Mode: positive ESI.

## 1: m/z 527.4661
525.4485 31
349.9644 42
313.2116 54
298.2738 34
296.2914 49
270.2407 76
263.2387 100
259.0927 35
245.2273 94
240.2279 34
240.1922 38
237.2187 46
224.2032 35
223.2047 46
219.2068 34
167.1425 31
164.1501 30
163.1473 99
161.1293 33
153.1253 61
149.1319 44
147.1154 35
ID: Tentative composition C32H63O5+. Retention 427 s.

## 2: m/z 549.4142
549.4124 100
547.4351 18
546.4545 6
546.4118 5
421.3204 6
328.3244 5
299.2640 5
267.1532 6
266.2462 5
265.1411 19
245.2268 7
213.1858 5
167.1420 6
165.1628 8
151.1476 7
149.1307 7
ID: Tentative composition C33H57O6+. Retention 427 s.

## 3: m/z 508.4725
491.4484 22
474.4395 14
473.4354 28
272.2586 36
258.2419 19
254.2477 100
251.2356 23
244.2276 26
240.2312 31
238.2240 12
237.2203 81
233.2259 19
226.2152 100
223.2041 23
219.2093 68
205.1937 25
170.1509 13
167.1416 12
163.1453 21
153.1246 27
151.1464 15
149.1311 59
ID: Tentative composition C32H62NO3+. Confidence 0.81. Retention 432 s.
Fragment ions: m/z 474.4395 C32H58O2+• | m/z 258.2419 C15H32NO2+ | m/z 251.2356 C17H31O+ | m/z 240.2312 C15H30NO+ | m/z 237.2203 C16H29O+ | m/z 226.2152 C14H28NO+ | m/z 223.2041 C15H27O+ | m/z 219.2093 C16H27+ | m/z 205.1937 C15H25+ | m/z 167.1416 C11H19O+ | m/z 151.1464 C11H19+ | m/z 149.1311 C11H17+

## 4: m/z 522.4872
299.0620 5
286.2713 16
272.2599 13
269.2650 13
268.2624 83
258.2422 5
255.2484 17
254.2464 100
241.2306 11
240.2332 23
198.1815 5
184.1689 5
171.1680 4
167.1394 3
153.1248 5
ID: Tentative composition C33H64NO3+. Confidence 0.55. Retention 435 s.
Fragment ions: m/z 286.2713 C17H36NO2+ | m/z 268.2624 C17H34NO+ | m/z 254.2464 C16H32NO+ | m/z 184.1689 C11H22NO+

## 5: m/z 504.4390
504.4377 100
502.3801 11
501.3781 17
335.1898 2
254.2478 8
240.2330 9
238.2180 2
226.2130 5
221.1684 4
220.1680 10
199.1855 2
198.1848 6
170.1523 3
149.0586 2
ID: Ion formula C30H59NNaO3+; adduct and structure open. Another ion of the same compound would help confirm this. Retention 441 s.

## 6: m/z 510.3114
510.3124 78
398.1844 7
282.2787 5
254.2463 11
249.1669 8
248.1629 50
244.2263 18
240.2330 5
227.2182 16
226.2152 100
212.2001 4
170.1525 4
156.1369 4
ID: Ranked ion formulas (unconfirmed): C24H50NO6P2+ (72% of fragment height). Retention 443 s.

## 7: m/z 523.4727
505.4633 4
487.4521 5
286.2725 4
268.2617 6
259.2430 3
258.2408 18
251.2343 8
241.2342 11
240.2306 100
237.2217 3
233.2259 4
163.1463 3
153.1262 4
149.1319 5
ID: Tentative composition C33H63O4+. Much of the strong signal is not assigned to this ion. Retention 451 s.

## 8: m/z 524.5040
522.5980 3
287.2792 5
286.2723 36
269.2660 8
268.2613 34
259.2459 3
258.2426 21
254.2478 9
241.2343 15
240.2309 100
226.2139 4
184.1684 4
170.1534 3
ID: Likely formula C33H65NO3 ([M+H]+, ion C33H66NO3+). Likely class: Fatty Acyls. Confidence 0.89. Retention 456 s.
Candidates for C33H65NO3 [M+H]+, with the chance of each: 0.11 CCCCCCCCCCCCCCCCCC(=O)NCCCCCCCCCCCCCCC(=O)O (in silico) | 0.03 CCCCCCCCCCCCCCCCCC(=O)OCCCCCCCCCC(=O)NCCCCC (in silico) | 0.86 something else
Fragment ions: m/z 286.2723 C17H36NO2+ | m/z 268.2613 C17H34NO+ | m/z 240.2309 C15H30NO+ | m/z 226.2139 C14H28NO+

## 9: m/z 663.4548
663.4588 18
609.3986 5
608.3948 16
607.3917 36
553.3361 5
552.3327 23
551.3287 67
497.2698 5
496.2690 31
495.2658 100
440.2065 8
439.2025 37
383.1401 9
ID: Tentative composition C42H64O4P+. Another ion of the same compound would help confirm this. Retention 459 s.

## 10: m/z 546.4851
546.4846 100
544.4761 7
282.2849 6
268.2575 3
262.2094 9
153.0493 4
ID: Ion formula C33H65NNaO3+; adduct and structure open. Another ion of the same compound would help confirm this. Retention 463 s.

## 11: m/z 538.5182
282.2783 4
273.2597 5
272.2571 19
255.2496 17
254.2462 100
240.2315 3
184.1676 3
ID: Tentative composition C34H68NO3+. Confidence 0.85. Retention 480 s.
Fragment ions: m/z 272.2571 C16H34NO2+ | m/z 254.2462 C16H32NO+

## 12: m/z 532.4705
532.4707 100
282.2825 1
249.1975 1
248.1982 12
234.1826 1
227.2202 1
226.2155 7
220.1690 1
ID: Ranked ion formulas (unconfirmed): C34H62NO3+ (73% of fragment height). Retention 486 s.

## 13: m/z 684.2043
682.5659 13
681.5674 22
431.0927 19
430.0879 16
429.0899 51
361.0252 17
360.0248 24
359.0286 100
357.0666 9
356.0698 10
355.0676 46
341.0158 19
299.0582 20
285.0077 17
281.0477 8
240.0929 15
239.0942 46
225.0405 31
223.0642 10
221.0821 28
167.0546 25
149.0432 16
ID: Likely siloxane background ion. Confidence 0.95. Retention 486 s.

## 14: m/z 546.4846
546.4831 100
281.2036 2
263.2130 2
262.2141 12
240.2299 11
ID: Likely formula C33H65NO3 ([M+Na]+, ion C33H65NNaO3+). Another ion of the same compound would help confirm this. Confidence 0.78. Retention 508 s.
Fragment ions: m/z 546.4831 C33H65NNaO3+ precursor | m/z 262.2141 C17H28NO+ | m/z 240.2299 C15H30NO+

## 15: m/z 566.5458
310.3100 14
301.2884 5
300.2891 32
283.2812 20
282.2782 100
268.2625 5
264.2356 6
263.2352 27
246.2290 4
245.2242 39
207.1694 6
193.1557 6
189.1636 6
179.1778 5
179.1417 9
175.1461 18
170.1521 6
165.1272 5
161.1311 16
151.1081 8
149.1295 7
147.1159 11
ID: Small ions: 161.1311 C12H17+, 147.1159 C11H15+. Retention 508 s.

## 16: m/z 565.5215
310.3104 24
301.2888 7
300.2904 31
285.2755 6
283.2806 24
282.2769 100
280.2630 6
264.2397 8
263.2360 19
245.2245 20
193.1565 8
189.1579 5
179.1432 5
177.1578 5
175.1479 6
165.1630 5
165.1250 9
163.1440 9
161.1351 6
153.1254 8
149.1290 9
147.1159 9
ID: Tentative composition C36H69O4+. This scan alone may not settle the call. Much of the strong signal is not assigned to this ion. Retention 510 s.

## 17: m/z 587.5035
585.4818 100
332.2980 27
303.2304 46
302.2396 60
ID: Tentative composition C38H67O4+. Retention 512 s.

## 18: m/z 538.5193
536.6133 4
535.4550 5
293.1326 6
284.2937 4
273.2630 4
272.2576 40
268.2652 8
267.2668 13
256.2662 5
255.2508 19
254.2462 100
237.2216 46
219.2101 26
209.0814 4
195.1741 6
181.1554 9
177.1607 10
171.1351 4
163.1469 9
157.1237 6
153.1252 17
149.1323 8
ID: Tentative composition C34H68NO3+. This scan alone may not settle the call. Confidence 0.89. Retention 513 s.
Fragment ions: m/z 272.2576 C16H34NO2+ | m/z 267.2668 C18H35O+ | m/z 254.2462 C16H32NO+ | m/z 219.2101 C16H27+ | m/z 163.1469 C12H19+ | m/z 149.1323 C11H17+

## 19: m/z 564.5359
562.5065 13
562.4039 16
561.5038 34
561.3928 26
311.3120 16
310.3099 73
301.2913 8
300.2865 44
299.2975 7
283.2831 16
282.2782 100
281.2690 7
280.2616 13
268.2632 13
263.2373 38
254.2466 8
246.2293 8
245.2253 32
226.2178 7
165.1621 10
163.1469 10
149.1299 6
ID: Likely formula C36H69NO3 ([M+H]+, ion C36H70NO3+). Retention 514 s.

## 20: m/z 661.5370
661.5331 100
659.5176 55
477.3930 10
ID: Tentative composition C41H73O6+. This scan alone may not settle the call. Retention 520 s.

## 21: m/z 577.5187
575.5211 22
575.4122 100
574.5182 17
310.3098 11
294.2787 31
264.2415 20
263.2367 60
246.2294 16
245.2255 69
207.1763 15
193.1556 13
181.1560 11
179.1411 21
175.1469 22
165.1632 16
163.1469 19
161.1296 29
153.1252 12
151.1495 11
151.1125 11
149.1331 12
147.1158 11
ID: Tentative composition C37H69O4+. This spectrum alone may not be enough to confirm it. Retention 528 s.

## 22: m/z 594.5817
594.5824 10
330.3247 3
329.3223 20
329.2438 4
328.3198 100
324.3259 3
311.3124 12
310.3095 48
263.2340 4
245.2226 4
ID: Ion formula C38H76NO3+; adduct and structure open. This scan alone may not settle the call. Confidence 0.95. Retention 548 s.
Fragment ions: m/z 594.5824 C38H76NO3+ precursor | m/z 328.3198 C20H42NO2+ | m/z 310.3095 C20H40NO+

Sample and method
MS platform: maXis
This injection: material: synthetic acyl ester mixture with fatty acid C18:0; run type: standard; method: LC-MS/MS, maXis Q-ToF, positive mode
Title: Synthetic mixtures of acyl esters
Tags: acyl esters, lipid
